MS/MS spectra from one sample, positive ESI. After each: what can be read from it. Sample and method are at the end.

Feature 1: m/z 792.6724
trace (up to 5%)	612.6078,614.6234 [C42H80NO+],630.6187
minor (5 to 25%)	252.2688 [C17H34N+],282.2793 [C18H36NO+]
dominant (over 60%)	264.2687 [C18H34N+]
ID: Likely the lipid HexCer 42:2;O2 (C48H91NO8, [M+H-H2O]+). Retention 23.6 min.

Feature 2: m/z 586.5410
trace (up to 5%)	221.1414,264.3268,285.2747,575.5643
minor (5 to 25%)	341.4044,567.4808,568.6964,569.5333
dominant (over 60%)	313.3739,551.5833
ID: Composition C35H72NO5+; not identified further. This scan alone may not settle the call. Some main peaks are unassigned, so the spectrum may be mixed. Retention 23.4 min.

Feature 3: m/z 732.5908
trace (up to 5%)	95.0857 [C7H11+],109.1015,111.1171,113.1328 [C8H17+],121.1015,123.1171,127.1489,135.1171,365.2644,393.2972
minor (5 to 25%)	97.1009 [C7H13+],99.1168 [C7H15+],265.2534 [C18H33O+],308.2949 [C20H38NO+],339.2905 [C21H39O3+],340.2927,341.2951,367.3229 [C26H41N+•],368.3239,369.3282
dominant (over 60%)	184.0735 [C5H15NO4P+],591.5716 [C39H75O3+]
ID: Best ion formula, uncertain: C41H83NO7P+. Likely class: Glycerophospholipids. Retention 23.4 min.

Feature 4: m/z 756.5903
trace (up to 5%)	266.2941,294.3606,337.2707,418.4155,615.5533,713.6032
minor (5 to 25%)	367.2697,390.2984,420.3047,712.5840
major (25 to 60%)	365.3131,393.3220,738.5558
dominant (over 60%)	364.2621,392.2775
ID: Composition C43H83NO7P+; not identified further. This scan alone may not settle the call. Retention 23.4 min.

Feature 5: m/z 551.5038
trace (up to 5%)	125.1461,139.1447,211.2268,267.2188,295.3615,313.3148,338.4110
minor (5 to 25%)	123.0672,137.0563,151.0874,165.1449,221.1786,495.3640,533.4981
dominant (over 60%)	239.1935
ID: Best ion formula, uncertain: C35H67O4+. This scan alone may not settle the call. Some main peaks are unassigned, so the spectrum may be mixed. Retention 23.4 min.

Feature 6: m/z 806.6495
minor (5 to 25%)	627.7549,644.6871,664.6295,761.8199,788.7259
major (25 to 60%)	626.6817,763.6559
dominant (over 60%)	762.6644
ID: Best ion formula, uncertain: C46H89NNaO8+. This ion alone may not settle the call. Retention 23.7 min.

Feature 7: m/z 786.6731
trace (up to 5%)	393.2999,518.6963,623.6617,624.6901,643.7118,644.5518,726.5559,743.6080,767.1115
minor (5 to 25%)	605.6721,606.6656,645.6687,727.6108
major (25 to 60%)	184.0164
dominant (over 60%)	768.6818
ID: Best ion formula, uncertain: C46H90NO8+. What was isolated is the M+2 isotope of that ion. Retention 23.7 min.

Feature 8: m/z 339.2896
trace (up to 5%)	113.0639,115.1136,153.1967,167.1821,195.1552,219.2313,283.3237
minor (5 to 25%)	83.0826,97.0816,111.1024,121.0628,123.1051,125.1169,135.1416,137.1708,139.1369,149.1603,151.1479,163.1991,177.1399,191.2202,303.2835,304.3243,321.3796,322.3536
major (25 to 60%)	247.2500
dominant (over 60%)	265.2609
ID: Best ion formula, uncertain: C21H39O3+. This scan alone may not settle the call. Some main peaks are unassigned, so the spectrum may be mixed. Retention 23.5 min.

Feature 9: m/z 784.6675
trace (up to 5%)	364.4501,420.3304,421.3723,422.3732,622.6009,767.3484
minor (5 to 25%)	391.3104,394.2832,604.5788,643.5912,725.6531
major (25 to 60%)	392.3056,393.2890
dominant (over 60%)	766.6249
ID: Best ion formula, uncertain: C46H90NO8+. This scan alone may not settle the call. Retention 23.7 min.

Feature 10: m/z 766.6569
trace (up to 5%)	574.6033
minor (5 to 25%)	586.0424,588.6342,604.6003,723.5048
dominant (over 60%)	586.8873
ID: Composition C46H88NO7+; not identified further. This scan alone may not settle the call. Some main peaks are unassigned, so the spectrum may be mixed. Retention 23.7 min.

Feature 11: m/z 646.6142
trace (up to 5%)	98.0224,99.9967,135.8514,144.8154,172.8255,204.1805,226.1944,262.2778,264.2698,284.7893,293.9878,325.0800,362.3074,373.4191,395.2654,416.8571,419.6764,474.9102,552.6597,557.7039,597.8525,625.5847,639.6268
minor (5 to 25%)	250.2519
major (25 to 60%)	280.2636 [C18H34NO+]
dominant (over 60%)	262.2533 [C18H32N+]
ID: Likely formula C42H79NO3 ([M+H]+, ion C42H80NO3+). This scan alone may not settle the call. Retention 23.8 min.

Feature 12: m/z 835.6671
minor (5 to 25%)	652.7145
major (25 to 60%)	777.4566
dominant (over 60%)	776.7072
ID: Best ion formula, uncertain: C47H93N2NaO6P+. This scan alone may not settle the call. Some main peaks are unassigned, so the spectrum may be mixed. Retention 23.3 min.

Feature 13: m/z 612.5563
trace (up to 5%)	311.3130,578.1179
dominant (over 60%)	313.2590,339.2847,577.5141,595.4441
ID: Composition C37H74NO5+; not identified further. Retention 23.4 min.

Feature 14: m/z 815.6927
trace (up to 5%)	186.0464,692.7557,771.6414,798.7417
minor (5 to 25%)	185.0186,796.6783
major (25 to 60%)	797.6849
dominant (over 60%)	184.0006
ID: Best ion formula, uncertain: C47H94N2O6P+. What was isolated is the M+2 isotope of that ion. Retention 23.6 min.

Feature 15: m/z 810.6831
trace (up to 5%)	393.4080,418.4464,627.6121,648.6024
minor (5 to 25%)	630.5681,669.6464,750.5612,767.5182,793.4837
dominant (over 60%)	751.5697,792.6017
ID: Best ion formula, uncertain: C48H92NO8+. This scan alone may not settle the call. Some main peaks are unassigned, so the spectrum may be mixed. Retention 23.8 min.

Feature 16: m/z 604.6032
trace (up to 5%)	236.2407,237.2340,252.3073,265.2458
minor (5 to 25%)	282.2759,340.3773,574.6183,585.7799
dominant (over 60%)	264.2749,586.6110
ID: Best ion formula, uncertain: C40H78NO2+. Some main peaks are unassigned, so the spectrum may be mixed. Retention 23.7 min.

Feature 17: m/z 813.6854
trace (up to 5%)	752.6426,771.6175,813.6835 [C47H94N2O6P+ precursor]
minor (5 to 25%)	754.5967,795.5963,796.6287
major (25 to 60%)	753.6027 [C44H84NO6P+•]
dominant (over 60%)	184.0168 [C7H7NO3P+]
ID: Likely the lipid SM 42:2;O2 (C47H93N2O6P, [M+H]+). This scan alone may not settle the call. Retention 23.8 min.

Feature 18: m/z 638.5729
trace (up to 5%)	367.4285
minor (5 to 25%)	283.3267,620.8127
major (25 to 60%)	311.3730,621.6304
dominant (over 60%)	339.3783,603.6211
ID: Best ion formula, uncertain: C39H76NO5+. This scan alone may not settle the call. Some main peaks are unassigned, so the spectrum may be mixed. Retention 23.5 min.

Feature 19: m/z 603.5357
trace (up to 5%)	97.0651 [C6H9O+],99.0805 [C6H11O+],111.0806 [C7H11O+],113.0962 [C7H13O+],125.0963 [C8H13O+],125.1327 [C9H17+],153.1277 [C10H17O+],177.1642 [C13H21+],339.2897 [C21H39O3+],529.5002 [C36H65O2+ (C3H6O2 lost)]
minor (5 to 25%)	93.0700 [C7H9+],107.0857 [C8H11+],111.1170 [C8H15+],123.1170 [C9H15+],137.1328 [C10H17+],139.1120 [C9H15O+],149.1327 [C11H17+],151.1482 [C11H19+],163.1483 [C12H19+],165.1641 [C12H21+],247.2425 [C18H31+]
major (25 to 60%)	97.1013 [C7H13+],109.1013 [C8H13+],121.1013 [C9H13+],135.1170 [C10H15+],265.2530 [C18H33O+]
dominant (over 60%)	95.0856 [C7H11+],603.5353 [C39H71O4+ precursor]
ID: Likely formula C39H72O5 ([M+H-H2O]+, ion C39H71O4+). Retention 23.5 min.

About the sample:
Organism or sample type: Homo sapiens
MS platform: LTQ Orbitrap Velos
Preparation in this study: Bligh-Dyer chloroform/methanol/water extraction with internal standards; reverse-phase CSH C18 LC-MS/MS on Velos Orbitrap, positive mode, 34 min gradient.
Sample: material: cells; strain: HEK293T; time: 48 h
Data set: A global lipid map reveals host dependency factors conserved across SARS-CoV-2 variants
